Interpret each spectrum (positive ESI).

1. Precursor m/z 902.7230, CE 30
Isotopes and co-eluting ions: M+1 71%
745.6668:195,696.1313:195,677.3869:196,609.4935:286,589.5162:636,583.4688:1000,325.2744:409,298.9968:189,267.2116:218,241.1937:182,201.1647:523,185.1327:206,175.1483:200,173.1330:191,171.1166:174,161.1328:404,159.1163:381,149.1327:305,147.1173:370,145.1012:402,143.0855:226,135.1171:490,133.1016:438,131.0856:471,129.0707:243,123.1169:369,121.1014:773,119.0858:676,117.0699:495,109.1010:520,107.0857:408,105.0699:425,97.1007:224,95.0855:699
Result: The ion is C58H96NO6+. Class: Glycerolipids. tR 1174 s.
Peaks:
  95.0855 C7H11+
  97.1007 C7H13+
  105.0699 C8H9+
  107.0857 C8H11+
  109.1010 C8H13+
  117.0699 C9H9+
  119.0858 C9H11+
  121.1014 C9H13+
  123.1169 C9H15+
  131.0856 C10H11+
  133.1016 C10H13+
  135.1171 C10H15+
  143.0855 C11H11+
  145.1012 C11H13+
  147.1173 C11H15+
  149.1327 C11H17+
  159.1163 C12H15+
  161.1328 C12H17+
  171.1166 C13H15+
  173.1330 C13H17+
  175.1483 C13H19+
  185.1327 C14H17+
  241.1937 C18H25+

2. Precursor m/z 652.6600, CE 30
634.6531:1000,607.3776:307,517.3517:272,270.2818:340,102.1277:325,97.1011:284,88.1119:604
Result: The ion is C42H86NO3+. This scan alone may not settle the call. The spectrum may be mixed. tR 1174 s.

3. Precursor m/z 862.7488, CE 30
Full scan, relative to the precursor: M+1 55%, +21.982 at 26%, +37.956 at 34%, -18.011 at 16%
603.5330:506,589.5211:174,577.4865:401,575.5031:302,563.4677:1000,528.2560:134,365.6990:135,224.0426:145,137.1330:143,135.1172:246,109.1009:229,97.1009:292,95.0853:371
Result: Ion formula probably C53H100NO7+. tR 1174 s.
Peaks:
  95.0853 C7H11+
  97.1009 C7H13+
  109.1009 C8H13+
  135.1172 C10H15+
  137.1330 C10H17+
  563.4677 C35H63O5+
  575.5031 C37H67O4+
  603.5330 C39H71O4+

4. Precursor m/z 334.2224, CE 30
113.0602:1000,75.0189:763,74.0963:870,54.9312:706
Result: Ion formula probably C16H32NO6+. This scan alone may not settle the call. The spectrum may be mixed. tR 1174 s.
Peaks:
  74.0963 C4H12N+
  113.0602 C6H9O2+

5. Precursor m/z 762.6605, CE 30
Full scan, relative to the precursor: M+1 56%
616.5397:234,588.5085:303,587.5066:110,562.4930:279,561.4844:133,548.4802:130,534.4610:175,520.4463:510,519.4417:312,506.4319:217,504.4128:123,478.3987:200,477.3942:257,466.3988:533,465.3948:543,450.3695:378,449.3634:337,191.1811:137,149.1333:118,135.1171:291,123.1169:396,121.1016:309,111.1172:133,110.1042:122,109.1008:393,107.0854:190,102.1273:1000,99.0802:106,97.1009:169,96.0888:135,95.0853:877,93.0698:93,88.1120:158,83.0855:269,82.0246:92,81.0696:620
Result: Ion formula probably C47H88NO6+. Class: Glycerolipids. tR 1175 s.
Peaks:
  81.0696 C6H9+
  83.0855 C6H11+
  93.0698 C7H9+
  95.0853 C7H11+
  97.1009 C7H13+
  99.0802 C6H11O+
  107.0854 C8H11+
  109.1008 C8H13+
  111.1172 C8H15+
  121.1016 C9H13+
  123.1169 C9H15+
  135.1171 C10H15+
  450.3695 C28H50O4+•
  477.3942 C30H53O4+
  506.4319 C32H58O4+•
  520.4463 C33H60O4+•
  548.4802 C35H64O4+•
  562.4930 C36H66O4+•
  616.5397 C40H72O4+•

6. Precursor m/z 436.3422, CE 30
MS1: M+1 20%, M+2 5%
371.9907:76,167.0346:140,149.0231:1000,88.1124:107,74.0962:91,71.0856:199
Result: Likely formula C26H42O4 ([M+NH4]+, ion C26H46NO4+). Class: Benzene and substituted derivatives. tR 1175 s.
Peaks:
  71.0856 C5H11+
  149.0231 C8H5O3+
  167.0346 C8H7O4+
Candidates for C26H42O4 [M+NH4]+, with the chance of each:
  Dinonyl phthalate, CCCCCCCCCOC(=O)c1ccccc1C(=O)OCCCCCCCCC: 0.11
  Octyl decyl phthalate, CCCCCCCCCCOC(=O)c1ccccc1C(=O)OCCCCCCCC: 0.05
  1-O-heptyl 2-O-undecyl benzene-1,2-dicarboxylate, CCCCCCCCCCCOC(=O)c1ccccc1C(=O)OCCCCCCC: 0.04
  bis(2-ethylheptyl) benzene-1,2-dicarboxylate, CCCCCC(CC)COC(=O)c1ccccc1C(=O)OCC(CC)CCCCC: 0.03
  not listed: 0.77

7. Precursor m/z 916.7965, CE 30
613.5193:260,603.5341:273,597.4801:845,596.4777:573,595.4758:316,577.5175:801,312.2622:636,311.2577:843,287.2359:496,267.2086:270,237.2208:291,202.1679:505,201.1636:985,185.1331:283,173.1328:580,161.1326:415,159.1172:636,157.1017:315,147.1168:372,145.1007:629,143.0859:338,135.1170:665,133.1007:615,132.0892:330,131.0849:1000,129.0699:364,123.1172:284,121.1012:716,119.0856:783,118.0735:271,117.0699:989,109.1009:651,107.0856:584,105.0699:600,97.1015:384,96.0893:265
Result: Ion formula probably C57H106NO7+. The spectrum may be mixed. tR 1175 s.
Peaks:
  97.1015 C7H13+
  105.0699 C8H9+
  107.0856 C8H11+
  109.1009 C8H13+
  117.0699 C9H9+
  119.0856 C9H11+
  121.1012 C9H13+
  123.1172 C9H15+
  129.0699 C10H9+
  131.0849 C10H11+
  133.1007 C10H13+
  135.1170 C10H15+
  143.0859 C11H11+
  145.1007 C11H13+
  147.1168 C11H15+
  157.1017 C12H13+
  159.1172 C12H15+
  161.1326 C12H17+
  173.1328 C13H17+
  185.1331 C14H17+
  201.1636 C15H21+
  237.2208 C16H29O+
  287.2359 C20H31O+
  311.2577 C19H35O3+
  577.5175 C37H69O4+
  603.5341 C39H71O4+
  613.5193 C40H69O4+

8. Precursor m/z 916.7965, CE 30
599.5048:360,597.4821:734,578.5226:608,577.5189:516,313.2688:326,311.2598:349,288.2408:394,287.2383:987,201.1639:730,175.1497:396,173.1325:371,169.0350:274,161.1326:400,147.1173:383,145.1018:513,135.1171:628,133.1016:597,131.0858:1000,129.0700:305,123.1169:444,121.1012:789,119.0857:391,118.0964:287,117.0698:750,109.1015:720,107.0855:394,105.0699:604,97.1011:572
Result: Ion formula probably C57H106NO7+. Class: Glycerolipids. The spectrum may be mixed. tR 1175 s.
Peaks:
  97.1011 C7H13+
  105.0699 C8H9+
  107.0855 C8H11+
  109.1015 C8H13+
  117.0698 C9H9+
  119.0857 C9H11+
  121.1012 C9H13+
  123.1169 C9H15+
  129.0700 C10H9+
  131.0858 C10H11+
  133.1016 C10H13+
  135.1171 C10H15+
  145.1018 C11H13+
  147.1173 C11H15+
  161.1326 C12H17+
  169.0350 C4H9O7+
  173.1325 C13H17+
  201.1639 C15H21+
  311.2598 C22H33N+•
  577.5189 C37H69O4+

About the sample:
Sample origin: Caenorhabditis elegans
Acquired on: Thermo Orbitrap ID-X Tribrid
Method: positive mode lipidomics, C18
Time: day 1 adult
Material: whole worms (day 1 adults)
Genotype: wild type
Medium: NGM plates with OP50, 51 mM NaCl
Run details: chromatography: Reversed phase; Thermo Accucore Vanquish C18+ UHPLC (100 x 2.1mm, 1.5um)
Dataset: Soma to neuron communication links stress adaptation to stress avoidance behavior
